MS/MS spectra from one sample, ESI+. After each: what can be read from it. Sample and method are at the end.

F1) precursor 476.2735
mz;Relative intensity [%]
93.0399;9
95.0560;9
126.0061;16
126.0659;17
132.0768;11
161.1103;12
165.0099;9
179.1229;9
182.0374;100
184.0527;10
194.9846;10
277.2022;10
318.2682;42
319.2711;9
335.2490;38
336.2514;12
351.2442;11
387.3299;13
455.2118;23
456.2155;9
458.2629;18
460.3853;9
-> Neutral losses: H2O to 458.2629. By mass alone: 126.0659 C5H8N3O+. Elutes at 254 s.

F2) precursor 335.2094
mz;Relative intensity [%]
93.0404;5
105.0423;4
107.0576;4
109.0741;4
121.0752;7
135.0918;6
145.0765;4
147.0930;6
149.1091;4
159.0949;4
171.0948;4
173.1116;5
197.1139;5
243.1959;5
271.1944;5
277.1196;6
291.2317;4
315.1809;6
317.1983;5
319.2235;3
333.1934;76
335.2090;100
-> By mass alone: 135.0918 C8H11N2+, 121.0752 C7H9N2+. Tentative formulas, best first: C17H27N4O3+ (score 0.08, explains 53%). Elutes at 263 s.

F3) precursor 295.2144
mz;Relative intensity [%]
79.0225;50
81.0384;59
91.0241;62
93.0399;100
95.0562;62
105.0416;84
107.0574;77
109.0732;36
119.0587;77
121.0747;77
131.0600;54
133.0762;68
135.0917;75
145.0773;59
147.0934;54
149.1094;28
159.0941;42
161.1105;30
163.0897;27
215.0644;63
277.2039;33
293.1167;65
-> Neutral losses: H2O to 277.2039. By mass alone: 135.0917 C8H11N2+, 133.0762 C8H9N2+, 131.0600 C8H7N2+. Elutes at 245 s.

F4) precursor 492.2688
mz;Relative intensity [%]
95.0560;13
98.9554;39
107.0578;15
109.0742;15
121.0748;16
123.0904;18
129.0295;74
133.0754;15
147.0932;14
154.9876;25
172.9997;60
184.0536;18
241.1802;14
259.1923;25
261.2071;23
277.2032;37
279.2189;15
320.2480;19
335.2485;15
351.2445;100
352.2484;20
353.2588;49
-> By mass alone: 133.0754 C8H9N2+. Elutes at 264 s.

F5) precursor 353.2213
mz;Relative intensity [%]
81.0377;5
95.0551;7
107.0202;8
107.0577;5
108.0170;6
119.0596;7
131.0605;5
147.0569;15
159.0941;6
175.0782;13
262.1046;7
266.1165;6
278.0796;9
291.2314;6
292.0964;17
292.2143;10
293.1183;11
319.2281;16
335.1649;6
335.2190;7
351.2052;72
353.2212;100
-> Best ion formula, uncertain: C20H30N2NaO2+. This scan alone may not settle the call. Elutes at 241 s.

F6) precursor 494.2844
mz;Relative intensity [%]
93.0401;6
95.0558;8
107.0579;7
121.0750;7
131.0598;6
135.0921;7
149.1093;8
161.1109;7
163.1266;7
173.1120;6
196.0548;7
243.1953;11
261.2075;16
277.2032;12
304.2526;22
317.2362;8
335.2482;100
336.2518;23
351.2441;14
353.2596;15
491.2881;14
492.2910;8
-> By mass alone: 135.0921 C8H11N2+, 131.0598 C8H7N2+. Elutes at 250 s.

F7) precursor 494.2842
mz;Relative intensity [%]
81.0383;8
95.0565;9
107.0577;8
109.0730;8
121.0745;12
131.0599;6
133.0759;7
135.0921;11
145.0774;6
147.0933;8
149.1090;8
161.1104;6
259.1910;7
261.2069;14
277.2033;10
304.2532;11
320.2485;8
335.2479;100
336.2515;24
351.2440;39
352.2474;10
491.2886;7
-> By mass alone: 135.0921 C8H11N2+, 133.0759 C8H9N2+, 131.0599 C8H7N2+. Elutes at 245 s.

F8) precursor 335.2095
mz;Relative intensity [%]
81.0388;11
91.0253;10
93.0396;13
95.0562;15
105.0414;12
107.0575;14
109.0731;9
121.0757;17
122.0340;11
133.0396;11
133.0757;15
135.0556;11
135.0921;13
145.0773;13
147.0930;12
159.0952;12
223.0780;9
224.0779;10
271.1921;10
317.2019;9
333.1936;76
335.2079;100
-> Neutral losses: CH2O2 + H2O to 271.1921. By mass alone: 135.0921 C8H11N2+, 133.0757 C8H9N2+, 121.0757 C7H9N2+. Elutes at 259 s.

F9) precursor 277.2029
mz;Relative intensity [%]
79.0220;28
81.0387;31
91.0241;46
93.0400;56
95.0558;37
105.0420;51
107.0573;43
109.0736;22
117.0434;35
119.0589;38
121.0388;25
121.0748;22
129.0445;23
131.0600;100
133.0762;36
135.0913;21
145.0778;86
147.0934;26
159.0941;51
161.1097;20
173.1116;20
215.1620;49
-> By mass alone: 135.0913 C8H11N2+, 133.0762 C8H9N2+, 131.0600 C8H7N2+. Elutes at 273 s.

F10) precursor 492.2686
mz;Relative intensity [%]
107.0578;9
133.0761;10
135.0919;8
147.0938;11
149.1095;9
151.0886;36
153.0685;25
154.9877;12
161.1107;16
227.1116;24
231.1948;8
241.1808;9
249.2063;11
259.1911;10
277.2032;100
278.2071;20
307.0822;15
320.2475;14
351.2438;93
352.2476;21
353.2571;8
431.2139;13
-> By mass alone: 135.0919 C8H11N2+, 133.0761 C8H9N2+. Elutes at 260 s.

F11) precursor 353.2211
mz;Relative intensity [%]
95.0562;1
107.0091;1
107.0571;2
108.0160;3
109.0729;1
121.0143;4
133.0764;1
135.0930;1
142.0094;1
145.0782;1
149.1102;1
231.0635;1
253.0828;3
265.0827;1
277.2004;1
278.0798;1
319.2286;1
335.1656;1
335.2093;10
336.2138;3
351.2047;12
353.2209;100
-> Best ion formula, uncertain: C20H30N2NaO2+. This scan alone may not settle the call. Elutes at 246 s.

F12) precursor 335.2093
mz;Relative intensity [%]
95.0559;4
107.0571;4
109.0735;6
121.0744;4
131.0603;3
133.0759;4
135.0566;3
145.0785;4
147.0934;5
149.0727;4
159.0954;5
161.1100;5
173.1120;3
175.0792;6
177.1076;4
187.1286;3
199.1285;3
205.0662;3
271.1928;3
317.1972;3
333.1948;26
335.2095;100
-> Neutral losses: H2O to 317.1972, CH2O2 + H2O to 271.1928. By mass alone: 133.0759 C8H9N2+, 131.0603 C8H7N2+. Elutes at 272 s.

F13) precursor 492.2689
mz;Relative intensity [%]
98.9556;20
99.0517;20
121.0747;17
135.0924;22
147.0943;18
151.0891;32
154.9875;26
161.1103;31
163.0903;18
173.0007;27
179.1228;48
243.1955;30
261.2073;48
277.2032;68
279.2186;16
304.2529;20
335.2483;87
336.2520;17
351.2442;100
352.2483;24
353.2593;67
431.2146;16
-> No annotation. Elutes at 255 s.

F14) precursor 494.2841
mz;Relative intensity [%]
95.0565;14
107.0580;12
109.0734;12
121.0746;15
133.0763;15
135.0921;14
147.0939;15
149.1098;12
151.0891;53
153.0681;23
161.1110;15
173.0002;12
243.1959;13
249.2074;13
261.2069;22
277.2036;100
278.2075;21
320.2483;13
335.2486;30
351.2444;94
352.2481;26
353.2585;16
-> By mass alone: 135.0921 C8H11N2+, 133.0763 C8H9N2+. Elutes at 257 s.

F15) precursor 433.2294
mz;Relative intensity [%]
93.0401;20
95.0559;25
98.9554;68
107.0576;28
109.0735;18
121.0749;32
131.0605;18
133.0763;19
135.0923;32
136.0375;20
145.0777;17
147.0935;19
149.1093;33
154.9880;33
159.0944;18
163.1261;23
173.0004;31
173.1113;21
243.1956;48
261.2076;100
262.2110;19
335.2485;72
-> By mass alone: 133.0763 C8H9N2+, 131.0605 C8H7N2+. Elutes at 257 s.

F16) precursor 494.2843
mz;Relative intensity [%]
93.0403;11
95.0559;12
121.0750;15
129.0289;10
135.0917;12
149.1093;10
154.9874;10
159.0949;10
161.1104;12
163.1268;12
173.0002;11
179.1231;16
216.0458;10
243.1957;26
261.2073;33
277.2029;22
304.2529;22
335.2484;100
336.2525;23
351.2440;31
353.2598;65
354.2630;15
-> By mass alone: 135.0917 C8H11N2+. Elutes at 253 s.

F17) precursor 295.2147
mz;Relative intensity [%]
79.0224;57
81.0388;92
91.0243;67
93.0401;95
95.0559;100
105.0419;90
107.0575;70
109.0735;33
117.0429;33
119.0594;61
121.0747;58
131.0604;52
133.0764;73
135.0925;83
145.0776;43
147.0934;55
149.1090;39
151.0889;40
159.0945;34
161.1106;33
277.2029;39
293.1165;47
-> Neutral losses: H2O to 277.2029. By mass alone: 133.0764 C8H9N2+, 131.0604 C8H7N2+. Elutes at 240 s.

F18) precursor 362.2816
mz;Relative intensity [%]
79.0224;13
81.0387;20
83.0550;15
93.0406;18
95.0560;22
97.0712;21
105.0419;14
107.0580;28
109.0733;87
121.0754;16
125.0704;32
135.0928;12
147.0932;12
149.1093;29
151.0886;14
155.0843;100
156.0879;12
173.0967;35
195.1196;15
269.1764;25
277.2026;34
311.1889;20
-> By mass alone: 121.0754 C7H9N2+. Elutes at 257 s.

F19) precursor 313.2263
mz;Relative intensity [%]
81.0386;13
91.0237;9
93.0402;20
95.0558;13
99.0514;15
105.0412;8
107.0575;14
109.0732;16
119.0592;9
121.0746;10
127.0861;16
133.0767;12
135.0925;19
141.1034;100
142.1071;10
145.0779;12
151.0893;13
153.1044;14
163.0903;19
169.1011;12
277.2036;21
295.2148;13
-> Neutral losses: H2O to 295.2148, 2 H2O to 277.2036. By mass alone: 169.1011 C13H13+. Elutes at 247 s.

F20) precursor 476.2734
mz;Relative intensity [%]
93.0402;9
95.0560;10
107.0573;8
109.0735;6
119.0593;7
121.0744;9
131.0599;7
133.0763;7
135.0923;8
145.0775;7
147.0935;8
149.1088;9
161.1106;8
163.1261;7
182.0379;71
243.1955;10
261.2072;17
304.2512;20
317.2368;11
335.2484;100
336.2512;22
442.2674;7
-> By mass alone: 133.0763 C8H9N2+, 131.0599 C8H7N2+. Elutes at 250 s.

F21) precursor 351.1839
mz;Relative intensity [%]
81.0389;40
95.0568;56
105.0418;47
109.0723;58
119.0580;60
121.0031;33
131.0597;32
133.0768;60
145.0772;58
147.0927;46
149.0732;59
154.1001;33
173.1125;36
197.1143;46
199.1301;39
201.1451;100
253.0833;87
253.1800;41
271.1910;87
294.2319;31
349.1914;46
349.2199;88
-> By mass alone: 131.0597 C8H7N2+. Elutes at 270 s.

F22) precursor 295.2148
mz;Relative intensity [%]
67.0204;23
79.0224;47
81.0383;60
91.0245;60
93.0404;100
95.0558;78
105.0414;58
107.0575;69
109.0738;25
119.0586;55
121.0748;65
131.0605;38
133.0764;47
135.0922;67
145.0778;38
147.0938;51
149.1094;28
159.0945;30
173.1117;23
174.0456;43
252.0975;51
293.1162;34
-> By mass alone: 133.0764 C8H9N2+, 131.0605 C8H7N2+. Elutes at 242 s.

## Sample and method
Source: Agaricus buckmacadooi
MS platform: impact HD
Material: mushroom fruiting body tissue
Extract: methanol
Setting: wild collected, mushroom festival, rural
Title: Mount Pisgah Mushrooms 2019 Samples
MassIVE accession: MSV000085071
